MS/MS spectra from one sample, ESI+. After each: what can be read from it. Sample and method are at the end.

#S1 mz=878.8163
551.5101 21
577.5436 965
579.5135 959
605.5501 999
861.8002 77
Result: Ion formula probably C55H108NO6+. Class: Glycerolipids. Retention time: 28.7 min.
Annotated peaks: 605.5501 C39H73O4+

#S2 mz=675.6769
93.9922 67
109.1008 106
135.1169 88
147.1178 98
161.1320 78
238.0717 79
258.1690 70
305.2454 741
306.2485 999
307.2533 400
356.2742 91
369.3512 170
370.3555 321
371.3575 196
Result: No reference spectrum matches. Formula: undetermined. Fragments with one fitting formula: 161.1320 C12H17+, 135.1169 C10H15+, 109.1008 C8H13+. Retention time: 28.9 min.

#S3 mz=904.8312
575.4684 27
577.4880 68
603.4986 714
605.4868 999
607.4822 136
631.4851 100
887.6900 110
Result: Ion formula probably C57H110NO6+. Much of the strong signal is not assigned to this ion. Retention time: 28.7 min.

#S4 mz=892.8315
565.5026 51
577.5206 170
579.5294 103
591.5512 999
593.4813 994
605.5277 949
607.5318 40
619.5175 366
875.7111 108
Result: Ion formula C56H110NO6+; adduct and structure open. A better scan would help confirm this. Much of the strong signal is not assigned to this ion. Retention time: 28.9 min.

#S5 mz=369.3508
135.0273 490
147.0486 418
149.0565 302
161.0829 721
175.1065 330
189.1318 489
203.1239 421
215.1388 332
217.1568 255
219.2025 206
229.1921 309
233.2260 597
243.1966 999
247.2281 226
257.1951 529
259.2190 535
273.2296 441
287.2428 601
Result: Ion formula C27H45+; adduct and structure open. A better scan would help confirm this. Much of the strong signal is not assigned to this ion. Retention time: 29.2 min.

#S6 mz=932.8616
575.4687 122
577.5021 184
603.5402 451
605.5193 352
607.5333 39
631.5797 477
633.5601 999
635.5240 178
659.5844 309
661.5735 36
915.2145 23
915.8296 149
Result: Ion formula C59H114NO6+; adduct and structure open. Retention time: 29.2 min.

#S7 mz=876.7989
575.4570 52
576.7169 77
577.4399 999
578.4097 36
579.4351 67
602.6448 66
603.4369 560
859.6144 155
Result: Ion formula C55H106NO6+; adduct and structure open. A better scan would help confirm this. Much of the strong signal is not assigned to this ion. Retention time: 29.4 min.

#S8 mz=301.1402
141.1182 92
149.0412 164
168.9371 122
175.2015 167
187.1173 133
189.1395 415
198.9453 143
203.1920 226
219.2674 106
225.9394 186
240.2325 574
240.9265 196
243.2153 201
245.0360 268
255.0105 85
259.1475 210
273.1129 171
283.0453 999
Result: Ion formula probably C16H22NaO4+. A better scan would help confirm this. Retention time: 28.8 min.

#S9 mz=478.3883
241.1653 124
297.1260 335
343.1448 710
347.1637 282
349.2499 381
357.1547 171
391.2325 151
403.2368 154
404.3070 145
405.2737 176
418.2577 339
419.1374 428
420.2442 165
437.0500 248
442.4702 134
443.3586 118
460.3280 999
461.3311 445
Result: Ion formula probably C29H52NO4+. A better scan would help confirm this. Much of the strong signal is not assigned to this ion. Retention time: 29.5 min.

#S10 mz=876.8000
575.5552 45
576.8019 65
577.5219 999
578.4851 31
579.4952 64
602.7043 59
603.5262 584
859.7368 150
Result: Ion formula C55H106NO6+; adduct and structure open. Retention time: 29.3 min.

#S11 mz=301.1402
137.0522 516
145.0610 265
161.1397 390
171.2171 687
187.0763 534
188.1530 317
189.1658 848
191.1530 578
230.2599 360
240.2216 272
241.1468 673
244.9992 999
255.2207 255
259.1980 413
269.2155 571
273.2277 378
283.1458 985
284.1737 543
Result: Ion formula probably C16H22NaO4+. Retention time: 29.2 min.

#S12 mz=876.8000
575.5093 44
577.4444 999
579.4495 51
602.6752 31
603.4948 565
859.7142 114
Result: Ion formula probably C55H106NO6+. A better scan would help confirm this. Much of the strong signal is not assigned to this ion. Retention time: 28.8 min.

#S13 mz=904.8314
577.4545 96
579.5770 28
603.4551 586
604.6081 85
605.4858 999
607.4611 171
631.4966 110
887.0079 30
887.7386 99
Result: Ion formula C57H110NO6+; adduct and structure open. A better scan would help confirm this. Much of the strong signal is not assigned to this ion. Retention time: 28.8 min.

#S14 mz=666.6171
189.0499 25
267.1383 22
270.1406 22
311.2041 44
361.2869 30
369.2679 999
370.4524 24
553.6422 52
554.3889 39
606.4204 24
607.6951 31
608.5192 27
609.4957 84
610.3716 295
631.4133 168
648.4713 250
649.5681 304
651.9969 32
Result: Ion formula probably C45H80NO2+. A better scan would help confirm this. Retention time: 28.9 min.

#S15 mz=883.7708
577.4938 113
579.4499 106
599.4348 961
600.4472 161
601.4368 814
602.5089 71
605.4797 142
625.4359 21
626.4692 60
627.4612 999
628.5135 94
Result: Ion formula probably C55H104NaO6+. A better scan would help confirm this. Much of the strong signal is not assigned to this ion. Retention time: 28.7 min.

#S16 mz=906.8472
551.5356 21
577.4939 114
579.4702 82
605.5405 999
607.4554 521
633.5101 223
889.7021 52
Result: Ion formula probably C57H112NO6+. Retention time: 29.1 min.
Annotated peaks: 605.5405 C38H71NO4+•

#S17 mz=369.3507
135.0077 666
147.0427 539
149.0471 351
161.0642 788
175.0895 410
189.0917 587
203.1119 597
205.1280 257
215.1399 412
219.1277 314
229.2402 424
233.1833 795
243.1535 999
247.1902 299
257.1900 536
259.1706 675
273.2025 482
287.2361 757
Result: Ion formula C27H45+; adduct and structure open. A better scan would help confirm this. Much of the strong signal is not assigned to this ion. Retention time: 28.9 min.

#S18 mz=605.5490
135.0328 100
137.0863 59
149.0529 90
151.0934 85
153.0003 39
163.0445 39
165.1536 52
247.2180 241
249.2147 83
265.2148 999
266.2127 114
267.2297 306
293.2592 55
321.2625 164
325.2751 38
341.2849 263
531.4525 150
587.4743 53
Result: Ion formula C39H73O4+; adduct and structure open. A better scan would help confirm this. Retention time: 28.6 min.

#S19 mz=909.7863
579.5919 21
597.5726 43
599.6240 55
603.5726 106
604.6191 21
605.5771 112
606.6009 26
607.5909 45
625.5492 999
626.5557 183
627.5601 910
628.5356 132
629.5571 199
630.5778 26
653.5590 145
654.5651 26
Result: Ion formula C57H106NaO6+; adduct and structure open. A better scan would help confirm this. Retention time: 28.7 min.

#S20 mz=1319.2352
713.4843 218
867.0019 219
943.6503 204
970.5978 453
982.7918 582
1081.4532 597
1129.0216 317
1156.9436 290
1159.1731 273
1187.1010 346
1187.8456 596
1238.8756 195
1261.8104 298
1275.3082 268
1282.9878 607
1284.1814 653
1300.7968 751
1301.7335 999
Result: Ion formula C90H160NO4+; adduct and structure open. This ion alone may not settle the call. Retention time: 29.0 min.

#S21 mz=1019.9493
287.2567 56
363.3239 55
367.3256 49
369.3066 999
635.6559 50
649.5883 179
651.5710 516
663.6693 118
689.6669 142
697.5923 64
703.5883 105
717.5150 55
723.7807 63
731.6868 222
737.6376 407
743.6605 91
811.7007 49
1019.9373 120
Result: Ion formula probably C72H123O2+. A better scan would help confirm this. Much of the strong signal is not assigned to this ion. Retention time: 29.0 min.

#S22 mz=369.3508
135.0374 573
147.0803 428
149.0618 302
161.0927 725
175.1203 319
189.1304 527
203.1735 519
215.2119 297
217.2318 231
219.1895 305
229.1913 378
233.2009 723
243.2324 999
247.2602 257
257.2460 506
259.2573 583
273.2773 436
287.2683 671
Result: Ion formula probably C27H45+. A better scan would help confirm this. Much of the strong signal is not assigned to this ion. Retention time: 29.4 min.

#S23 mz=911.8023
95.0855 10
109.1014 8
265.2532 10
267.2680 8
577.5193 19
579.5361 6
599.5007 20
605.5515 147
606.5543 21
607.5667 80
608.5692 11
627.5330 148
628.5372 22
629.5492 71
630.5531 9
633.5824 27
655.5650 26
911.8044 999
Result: C57H108NaO6+; most likely C57H108O6 as [M+Na]+. No structure assigned. Class: Glycerolipids. Retention time: 29.2 min.
Annotated peaks: 95.0855 C7H11+ | 109.1014 C8H13+ | 265.2532 C18H33O+ | 267.2680 C18H35O+ | 577.5193 C37H69O4+ | 579.5361 C37H71O4+ | 599.5007 C37H68NaO4+ | 605.5515 C39H73O4+ | 607.5667 C39H75O4+ | 627.5330 C39H72NaO4+ | 633.5824 C41H77O4+ | 655.5650 C41H76NaO4+ | 911.8044 C57H108NaO6+ (precursor)

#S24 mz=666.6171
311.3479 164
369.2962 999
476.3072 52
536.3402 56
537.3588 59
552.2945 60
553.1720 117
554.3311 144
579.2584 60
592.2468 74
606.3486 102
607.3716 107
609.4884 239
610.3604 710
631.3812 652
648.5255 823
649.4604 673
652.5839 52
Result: Ion formula probably C45H80NO2+. A better scan would help confirm this. Much of the strong signal is not assigned to this ion. Retention time: 29.5 min.

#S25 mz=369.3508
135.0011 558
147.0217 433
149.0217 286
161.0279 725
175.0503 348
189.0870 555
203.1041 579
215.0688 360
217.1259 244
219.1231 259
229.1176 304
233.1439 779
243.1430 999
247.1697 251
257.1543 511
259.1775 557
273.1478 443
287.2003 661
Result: Ion formula C27H45+; adduct and structure open. A better scan would help confirm this. Much of the strong signal is not assigned to this ion. Retention time: 28.8 min.

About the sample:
Species: Homo sapiens
Acquired on: LTQ Velos ETD
Method: LC-MS/MS lipidomics positive mode
Clinical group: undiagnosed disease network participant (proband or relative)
Material: blood plasma
Dataset: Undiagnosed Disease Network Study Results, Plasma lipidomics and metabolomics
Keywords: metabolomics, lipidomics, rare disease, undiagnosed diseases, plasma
